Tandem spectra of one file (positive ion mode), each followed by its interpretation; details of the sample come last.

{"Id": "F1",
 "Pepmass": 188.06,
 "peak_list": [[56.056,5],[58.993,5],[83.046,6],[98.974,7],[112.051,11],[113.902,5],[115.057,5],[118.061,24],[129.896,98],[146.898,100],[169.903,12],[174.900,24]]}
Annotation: Reads as inorganic or metal-containing ion. (p = 0.80). RT = 331 s

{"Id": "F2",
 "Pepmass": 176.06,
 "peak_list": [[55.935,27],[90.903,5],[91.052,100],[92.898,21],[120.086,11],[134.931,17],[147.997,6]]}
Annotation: Reads as inorganic or metal-containing ion. A better scan would help confirm this. (p = 0.78). RT = 331 s

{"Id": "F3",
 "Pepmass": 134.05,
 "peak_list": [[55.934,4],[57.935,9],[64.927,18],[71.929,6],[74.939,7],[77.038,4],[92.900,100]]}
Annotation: Reads as inorganic or metal-containing ion. (p = 0.80). RT = 331 s

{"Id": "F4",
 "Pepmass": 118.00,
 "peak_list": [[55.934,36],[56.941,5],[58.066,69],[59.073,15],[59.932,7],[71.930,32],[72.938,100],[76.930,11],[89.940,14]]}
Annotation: Reads as inorganic or metal-containing ion. (p = 0.80). RT = 332 s

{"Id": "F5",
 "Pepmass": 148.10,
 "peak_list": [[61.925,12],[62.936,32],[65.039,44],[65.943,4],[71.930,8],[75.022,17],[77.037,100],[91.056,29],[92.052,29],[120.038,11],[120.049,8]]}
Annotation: Reads as inorganic or metal-containing ion. A better scan would help confirm this. (p = 0.78). RT = 331 s

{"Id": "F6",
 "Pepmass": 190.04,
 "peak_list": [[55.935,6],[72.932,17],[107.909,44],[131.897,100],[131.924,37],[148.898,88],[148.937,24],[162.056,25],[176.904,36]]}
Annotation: Reads as inorganic or metal-containing ion. (p = 0.80). RT = 331 s

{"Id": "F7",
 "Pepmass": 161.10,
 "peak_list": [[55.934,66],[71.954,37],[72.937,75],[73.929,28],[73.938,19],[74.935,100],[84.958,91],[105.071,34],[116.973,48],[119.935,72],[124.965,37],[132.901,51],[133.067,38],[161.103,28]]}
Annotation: Reads as inorganic or metal-containing ion. (p = 0.80). RT = 332 s

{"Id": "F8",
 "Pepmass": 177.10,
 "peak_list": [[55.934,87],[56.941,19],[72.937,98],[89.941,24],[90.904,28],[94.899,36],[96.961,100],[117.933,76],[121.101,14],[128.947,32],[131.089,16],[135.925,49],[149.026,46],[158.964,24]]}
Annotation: Reads as inorganic or metal-containing ion. (p = 0.80). RT = 332 s

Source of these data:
Organism or sample type: Mus musculus
Instrument: ABI Sciex 5600 TripleTOF
Genotype: wild type
Material: serum
Treatment: PCB126
Study: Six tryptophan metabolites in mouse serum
